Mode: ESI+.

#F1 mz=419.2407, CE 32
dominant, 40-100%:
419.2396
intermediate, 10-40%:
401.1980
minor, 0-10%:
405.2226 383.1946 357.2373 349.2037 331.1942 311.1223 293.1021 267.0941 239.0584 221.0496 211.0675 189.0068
Best ion formula, uncertain: C22H36NaO6+. This ion alone may not settle the call. The spectrum may be mixed. Retention time: 13.2 min.

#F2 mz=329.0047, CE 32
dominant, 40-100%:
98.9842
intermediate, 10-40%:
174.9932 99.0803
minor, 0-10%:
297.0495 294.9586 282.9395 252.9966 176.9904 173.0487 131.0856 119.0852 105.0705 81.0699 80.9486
Reads as inorganic or metal-containing ion. The spectrum may be mixed. Retention time: 13.3 min.

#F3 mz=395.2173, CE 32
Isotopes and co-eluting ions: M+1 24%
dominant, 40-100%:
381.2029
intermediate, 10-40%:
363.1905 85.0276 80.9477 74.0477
Mass differences fit CH4O to 363.1905. Tentative formulas, best first: C20H31N2O6+ 0.47. Retention time: 13.1 min.

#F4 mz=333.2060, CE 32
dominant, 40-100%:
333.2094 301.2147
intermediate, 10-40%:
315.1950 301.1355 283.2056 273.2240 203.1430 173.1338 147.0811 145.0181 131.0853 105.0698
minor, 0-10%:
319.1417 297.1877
Ion formula C20H29O4+; adduct and structure open. The spectrum may be mixed. Retention time: 13.1 min.

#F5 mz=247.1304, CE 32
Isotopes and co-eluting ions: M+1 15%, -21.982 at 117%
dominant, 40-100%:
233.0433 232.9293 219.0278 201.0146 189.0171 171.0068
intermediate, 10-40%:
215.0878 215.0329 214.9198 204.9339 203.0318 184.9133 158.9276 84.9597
Not annotated. Retention time: 13.2 min.

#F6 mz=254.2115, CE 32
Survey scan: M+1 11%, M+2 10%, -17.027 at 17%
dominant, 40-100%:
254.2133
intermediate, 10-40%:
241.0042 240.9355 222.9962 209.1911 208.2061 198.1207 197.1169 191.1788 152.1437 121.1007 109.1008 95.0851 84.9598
Mass differences fit CH3NO to 209.1911, CH2O2 to 208.2061. By mass alone: 152.1437 C10H18N+, 109.1008 C8H13+, 95.0851 C7H11+. Retention time: 13.2 min.

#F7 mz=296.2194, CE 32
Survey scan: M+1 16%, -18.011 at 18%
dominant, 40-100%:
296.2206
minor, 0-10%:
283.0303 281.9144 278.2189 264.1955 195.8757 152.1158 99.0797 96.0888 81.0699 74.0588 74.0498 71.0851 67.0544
Reads as inorganic or metal-containing ion. A better scan would help confirm this. Retention time: 13.3 min.

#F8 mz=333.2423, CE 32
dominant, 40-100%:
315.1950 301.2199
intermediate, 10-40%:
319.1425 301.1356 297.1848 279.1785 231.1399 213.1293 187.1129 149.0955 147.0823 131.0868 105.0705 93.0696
Ion formula C21H33O3+; adduct and structure open. A better scan would help confirm this. Much of the strong signal is not assigned to this ion. The spectrum may be mixed. Retention time: 13.1 min.

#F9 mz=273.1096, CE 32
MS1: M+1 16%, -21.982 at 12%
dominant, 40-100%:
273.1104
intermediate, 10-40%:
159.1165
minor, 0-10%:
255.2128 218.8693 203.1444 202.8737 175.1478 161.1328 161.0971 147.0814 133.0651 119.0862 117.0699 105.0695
Tentatively Dipropyl phthalate, CCCOC(=O)c1ccccc1C(=O)OCCC or a related isomer (C14H18O4, [M+Na]+). Likely class: Benzene and substituted derivatives. This ion alone may not settle the call. Retention time: 13.1 min.
Annotated peaks: 105.0695: C8H9+; 117.0699: C9H9+; 119.0862: C9H11+; 133.0651: C9H9O+; 147.0814: C10H11O+; 159.1165: C12H15+; 161.0971: C11H13O+; 161.1328: C12H17+; 273.1104: precursor

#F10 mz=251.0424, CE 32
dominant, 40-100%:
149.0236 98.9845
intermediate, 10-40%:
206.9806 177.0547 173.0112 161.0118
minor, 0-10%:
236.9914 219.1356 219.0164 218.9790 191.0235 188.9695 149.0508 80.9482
Tentative formulas, best first: C8H12ClN2O5+ 0.11. The spectrum may be mixed. Retention time: 13.2 min.

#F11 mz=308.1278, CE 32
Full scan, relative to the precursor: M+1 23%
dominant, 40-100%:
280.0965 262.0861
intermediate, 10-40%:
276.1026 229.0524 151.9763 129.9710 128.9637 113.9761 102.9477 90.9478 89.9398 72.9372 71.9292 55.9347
Reads as iron adduct ion (FeC12H28O5+). Retention time: 13.3 min.

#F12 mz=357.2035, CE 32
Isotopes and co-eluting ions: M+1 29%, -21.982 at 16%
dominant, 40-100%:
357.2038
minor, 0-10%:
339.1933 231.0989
C20H30NaO4+; most likely C20H30O4 as [M+Na]+. No structure assigned. A better scan would help confirm this. Retention time: 13.1 min.
Annotated peaks: 231.0989: C12H16NaO3+; 339.1933: C20H28NaO3+ loss of H2O; 357.2038: precursor

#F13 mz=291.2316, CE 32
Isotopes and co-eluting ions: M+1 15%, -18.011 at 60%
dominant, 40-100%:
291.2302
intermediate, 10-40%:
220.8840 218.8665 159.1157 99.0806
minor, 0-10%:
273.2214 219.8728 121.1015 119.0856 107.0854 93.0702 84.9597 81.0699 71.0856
Mass differences fit H2O to 273.2214. By mass alone: 121.1015 C9H13+, 119.0856 C9H11+, 107.0854 C8H11+, 99.0806 C6H11O+, 93.0702 C7H9+, 81.0699 C6H9+, 71.0856 C5H11+. Retention time: 13.2 min.

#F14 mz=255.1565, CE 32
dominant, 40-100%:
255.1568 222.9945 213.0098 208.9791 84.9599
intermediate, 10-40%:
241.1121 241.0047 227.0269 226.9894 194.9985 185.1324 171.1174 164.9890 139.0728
Unassigned. The spectrum may be mixed. Retention time: 13.1 min.

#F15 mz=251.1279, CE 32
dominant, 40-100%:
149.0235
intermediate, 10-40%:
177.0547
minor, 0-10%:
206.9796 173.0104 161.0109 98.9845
C14H19O4+; most likely C14H18O4 as [M+H]+. No structure assigned. Likely class: Benzene and substituted derivatives. The spectrum may be mixed. Retention time: 13.1 min.
Annotated peaks: 149.0235: C8H5O3+; 177.0547: C10H9O3+ loss of C4H10O
Structure candidates for C14H18O4 [M+H]+, most likely first: 0.07 2-O-butyl 1-O-ethyl benzene-1,2-dicarboxylate, CCCCOC(=O)c1ccccc1C(=O)OCC; 0.04 1-O-ethyl 2-O-(2-methylpropyl) benzene-1,2-dicarboxylate, CCOC(=O)c1ccccc1C(=O)OCC(C)C; 0.89 something else

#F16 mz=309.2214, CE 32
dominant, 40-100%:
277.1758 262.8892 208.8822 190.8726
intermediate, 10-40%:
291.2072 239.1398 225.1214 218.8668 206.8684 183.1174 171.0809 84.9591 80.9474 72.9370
Unassigned. The spectrum may be mixed. Retention time: 13.2 min.

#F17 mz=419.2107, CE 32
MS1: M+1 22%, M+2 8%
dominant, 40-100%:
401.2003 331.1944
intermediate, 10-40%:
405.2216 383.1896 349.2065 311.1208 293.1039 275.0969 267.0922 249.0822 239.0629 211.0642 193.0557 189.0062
Mass differences fit H2O to 401.2003, 2 H2O to 383.1896. Tentative formulas, best first: C21H31N4O3S+ 0.25. Retention time: 13.2 min.

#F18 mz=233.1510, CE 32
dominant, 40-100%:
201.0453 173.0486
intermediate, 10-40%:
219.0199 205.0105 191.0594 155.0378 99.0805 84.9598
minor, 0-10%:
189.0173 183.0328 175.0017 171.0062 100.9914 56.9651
Ion formula C13H22NaO2+; adduct and structure open. This ion alone may not settle the call. Much of the strong signal is not assigned to this ion. The spectrum may be mixed. Retention time: 13.2 min.

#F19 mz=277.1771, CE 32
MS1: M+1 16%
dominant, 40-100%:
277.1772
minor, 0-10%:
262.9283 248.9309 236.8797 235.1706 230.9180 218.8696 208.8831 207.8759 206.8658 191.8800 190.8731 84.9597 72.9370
Reads as inorganic or metal-containing ion. Retention time: 13.2 min.

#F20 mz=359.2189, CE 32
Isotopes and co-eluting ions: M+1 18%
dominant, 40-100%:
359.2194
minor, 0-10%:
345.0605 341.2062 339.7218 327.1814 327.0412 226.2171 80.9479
Best ion formula, uncertain: C20H32NaO4+. A better scan would help confirm this. Retention time: 13.3 min.

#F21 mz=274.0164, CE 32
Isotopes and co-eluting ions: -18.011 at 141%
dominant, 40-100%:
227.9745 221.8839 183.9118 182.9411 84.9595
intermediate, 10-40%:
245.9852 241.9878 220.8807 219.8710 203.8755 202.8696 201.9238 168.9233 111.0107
Reads as inorganic or metal-containing ion. Retention time: 13.2 min.

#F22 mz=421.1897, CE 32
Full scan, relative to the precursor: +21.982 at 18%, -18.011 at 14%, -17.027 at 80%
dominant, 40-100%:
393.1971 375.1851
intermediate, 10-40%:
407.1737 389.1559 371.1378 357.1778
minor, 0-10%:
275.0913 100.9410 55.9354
Mass differences fit CH2O2 to 375.1851. Tentative formulas, best first: C19H35O6P2+ 0.16. Retention time: 13.1 min.

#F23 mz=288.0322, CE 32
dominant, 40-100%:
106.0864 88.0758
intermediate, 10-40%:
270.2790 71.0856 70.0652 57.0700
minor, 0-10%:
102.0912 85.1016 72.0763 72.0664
By mass alone: 85.1016 C6H13+, 71.0856 C5H11+, 70.0652 C4H8N+, 57.0700 C4H9+. Possible markers: 70.0652 (proline immonium). The spectrum may be mixed. Retention time: 13.2 min.

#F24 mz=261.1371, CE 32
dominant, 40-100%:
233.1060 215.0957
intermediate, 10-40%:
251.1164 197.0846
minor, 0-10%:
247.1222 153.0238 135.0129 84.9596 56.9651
Reads as metal adduct ion. The spectrum may be mixed. Retention time: 13.3 min.

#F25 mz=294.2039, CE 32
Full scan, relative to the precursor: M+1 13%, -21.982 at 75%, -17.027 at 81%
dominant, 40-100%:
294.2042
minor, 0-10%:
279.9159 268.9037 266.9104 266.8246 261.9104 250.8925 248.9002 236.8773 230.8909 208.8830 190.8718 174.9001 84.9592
Reads as inorganic or metal-containing ion. Retention time: 13.2 min.

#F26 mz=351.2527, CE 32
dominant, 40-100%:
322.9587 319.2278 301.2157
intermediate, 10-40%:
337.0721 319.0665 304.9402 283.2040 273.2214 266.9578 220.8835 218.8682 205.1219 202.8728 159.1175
Ion formula C21H35O4+; adduct and structure open. A better scan would help confirm this. The spectrum may be mixed. Retention time: 13.1 min.

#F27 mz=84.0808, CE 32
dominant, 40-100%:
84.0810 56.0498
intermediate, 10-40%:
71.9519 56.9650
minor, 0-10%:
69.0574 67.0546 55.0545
Ion formula C5H10N+; adduct and structure open. A better scan would help confirm this. The spectrum may be mixed. Retention time: 13.2 min.

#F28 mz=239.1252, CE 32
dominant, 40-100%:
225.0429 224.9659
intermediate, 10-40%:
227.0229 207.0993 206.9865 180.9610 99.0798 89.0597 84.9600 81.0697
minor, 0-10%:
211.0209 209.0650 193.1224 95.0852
Reads as metal adduct ion. The spectrum may be mixed. Retention time: 13.3 min.

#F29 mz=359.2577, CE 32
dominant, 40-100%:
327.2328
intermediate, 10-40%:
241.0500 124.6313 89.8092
Ion formula C23H35O3+; adduct and structure open. A better scan would help confirm this. The spectrum may be mixed. Retention time: 13.2 min.

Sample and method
Species: Homo sapiens
MS platform: Thermo Q Exactive HF-X Orbitrap
Study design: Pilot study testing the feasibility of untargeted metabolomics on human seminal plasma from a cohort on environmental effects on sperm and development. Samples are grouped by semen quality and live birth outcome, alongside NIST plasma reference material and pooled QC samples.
Sample: clinical group: normal semen quality; birth outcome: Not-live birth; material: seminal plasma; seminal quality: NSQ
Data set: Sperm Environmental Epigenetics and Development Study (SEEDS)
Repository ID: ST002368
